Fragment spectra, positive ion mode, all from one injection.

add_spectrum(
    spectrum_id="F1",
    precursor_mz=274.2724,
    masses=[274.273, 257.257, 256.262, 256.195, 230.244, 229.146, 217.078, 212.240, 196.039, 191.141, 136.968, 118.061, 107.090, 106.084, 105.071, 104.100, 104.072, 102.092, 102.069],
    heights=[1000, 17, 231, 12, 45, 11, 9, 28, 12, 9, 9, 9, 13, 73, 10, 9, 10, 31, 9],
    annotation=["C16H36NO2+ precursor", "", "C16H34NO+", "", "", "", "", "", "", "", "", "", "", "", "", "", "", "C5H12NO+", ""]
)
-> Likely formula C16H35NO2 ([M+H]+, ion C16H36NO2+). A better scan would help confirm this. Estimated probability 0.76. tR 290 s.
Possible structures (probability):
Palmitic acid, CCCCCCCCCCCCCCCC(=O)O as [M+NH4]+ (17%)
Lauryldiethanolamine, CCCCCCCCCCCCN(CCO)CCO as [M+H]+ (5%)
other (78%)

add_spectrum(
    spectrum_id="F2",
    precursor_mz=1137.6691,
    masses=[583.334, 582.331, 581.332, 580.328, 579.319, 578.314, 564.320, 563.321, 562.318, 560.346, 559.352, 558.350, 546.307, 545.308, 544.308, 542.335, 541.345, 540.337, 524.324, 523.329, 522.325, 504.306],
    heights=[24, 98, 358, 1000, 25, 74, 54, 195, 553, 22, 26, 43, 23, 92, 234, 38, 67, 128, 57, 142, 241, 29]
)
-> Tentative composition C58H102N2NaO14S2+. Much of the strong signal is not assigned to this ion. tR 295 s.

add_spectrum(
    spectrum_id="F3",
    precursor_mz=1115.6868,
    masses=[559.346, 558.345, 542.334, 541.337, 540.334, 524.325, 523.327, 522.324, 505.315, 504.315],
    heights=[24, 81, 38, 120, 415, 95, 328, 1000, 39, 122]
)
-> Composition C58H103N2O14S2+; not identified further. Much of the strong signal is not assigned to this ion. tR 296 s.

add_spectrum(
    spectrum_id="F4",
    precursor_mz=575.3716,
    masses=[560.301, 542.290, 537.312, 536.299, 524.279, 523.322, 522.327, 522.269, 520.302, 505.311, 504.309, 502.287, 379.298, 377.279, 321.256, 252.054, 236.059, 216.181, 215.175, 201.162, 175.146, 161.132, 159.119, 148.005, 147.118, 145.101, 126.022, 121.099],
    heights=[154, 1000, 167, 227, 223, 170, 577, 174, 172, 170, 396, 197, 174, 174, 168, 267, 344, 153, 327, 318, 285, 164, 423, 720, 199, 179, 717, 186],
    annotation=["", "", "", "", "", "C28H47N2O5S+", "C29H48NO5S+", "", "", "", "", "", "", "", "C16H37N2O2S+", "C8H14NO6S+", "C8H14NO5S+", "", "C11H23N2O2+", "C15H21+", "C13H19+", "C12H17+", "C9H19S+", "C4H6NO3S+", "C8H19S+", "C11H13+", "C2H8NO3S+", "C9H13+"]
)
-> Tentative composition C29H55N2O7S+. Estimated probability 0.56. tR 298 s.
Possible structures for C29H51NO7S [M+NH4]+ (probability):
CC(CCCC(C)C1CCC2C3C(O)CC4CC(O)CCC4(C)C3CC(O)C12C)C(=O)NCCS(=O)(=O)O (23%)
COC1CC2CCC(C(O)CC3CC(O)CCC32C)C2CCC(C(C)CCC(=O)NCCS(=O)(=O)O)C12C (3%)
other (74%)

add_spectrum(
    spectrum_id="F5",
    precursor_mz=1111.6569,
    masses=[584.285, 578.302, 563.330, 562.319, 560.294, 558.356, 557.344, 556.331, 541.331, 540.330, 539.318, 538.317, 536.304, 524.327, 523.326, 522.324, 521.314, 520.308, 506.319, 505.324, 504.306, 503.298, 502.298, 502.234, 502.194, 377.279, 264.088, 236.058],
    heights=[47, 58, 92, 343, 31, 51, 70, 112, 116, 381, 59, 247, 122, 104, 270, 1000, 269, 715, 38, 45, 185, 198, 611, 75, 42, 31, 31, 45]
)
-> Composition C58H99N2O14S2+; not identified further. Another ion of the same compound would help confirm this. Much of the strong signal is not assigned to this ion. tR 301 s.

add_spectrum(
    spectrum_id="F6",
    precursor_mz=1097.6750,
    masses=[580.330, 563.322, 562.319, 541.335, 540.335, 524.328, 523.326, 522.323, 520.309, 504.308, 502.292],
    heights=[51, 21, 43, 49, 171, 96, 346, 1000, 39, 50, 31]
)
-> Composition C52H104N2NaO16P2+; not identified further. Another ion of the same compound would help confirm this. Much of the strong signal is not assigned to this ion. tR 302 s.

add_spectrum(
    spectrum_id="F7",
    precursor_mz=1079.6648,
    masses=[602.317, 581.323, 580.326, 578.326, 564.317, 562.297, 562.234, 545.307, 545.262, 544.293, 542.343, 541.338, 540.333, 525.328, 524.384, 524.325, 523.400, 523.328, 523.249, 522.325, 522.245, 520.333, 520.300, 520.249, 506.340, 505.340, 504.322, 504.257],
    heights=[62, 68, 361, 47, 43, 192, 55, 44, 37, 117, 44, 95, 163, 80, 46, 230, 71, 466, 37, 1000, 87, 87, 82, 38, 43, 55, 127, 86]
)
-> Tentative composition C58H99N2O12S2+. Another ion of the same compound would help confirm this. Much of the strong signal is not assigned to this ion. tR 302 s.

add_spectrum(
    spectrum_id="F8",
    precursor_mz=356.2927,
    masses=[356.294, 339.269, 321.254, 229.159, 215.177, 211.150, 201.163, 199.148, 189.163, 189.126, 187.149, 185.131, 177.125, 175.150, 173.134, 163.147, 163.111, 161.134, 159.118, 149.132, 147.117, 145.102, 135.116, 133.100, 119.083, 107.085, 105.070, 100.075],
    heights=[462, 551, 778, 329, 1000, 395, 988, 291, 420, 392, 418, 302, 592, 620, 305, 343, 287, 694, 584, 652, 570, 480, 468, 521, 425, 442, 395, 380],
    annotation=["C24H38NO+ precursor", "C24H35O+", "C24H33+", "C16H21O+", "C16H23+", "", "C15H21+", "C15H19+", "C14H21+", "C13H17O+", "", "C14H17+", "C12H17O+", "", "", "C12H19+", "C11H15O+", "", "", "C11H17+", "C11H15+", "", "C10H15+", "C10H13+", "", "C8H11+", "C8H9+", "C5H10NO+"]
)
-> Likely formula C24H41NO3 ([M+H-2H2O]+, ion C24H38NO+). Class: Steroids and steroid derivatives. Estimated probability 0.79. tR 304 s.
Possible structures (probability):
CC(CCC(N)=O)C1CCC2C3C(O)CC4CC(O)CCC4(C)C3CCC12C as [M+H-2H2O]+ (16%)
CC(CCC(N)=O)C1CCC2C3CC(O)C4CC(O)CCC4(C)C3CCC12C as [M+H-2H2O]+ (in silico) (11%)
CC(CCC(N)=O)C1CCC2C3=CCC4CC(O)CCC4(C)C3CCC21C as [M+H-H2O]+ (10%)
other (63%)

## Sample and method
Source given for the study: animalia
Mass spectrometer: maXis
Preparation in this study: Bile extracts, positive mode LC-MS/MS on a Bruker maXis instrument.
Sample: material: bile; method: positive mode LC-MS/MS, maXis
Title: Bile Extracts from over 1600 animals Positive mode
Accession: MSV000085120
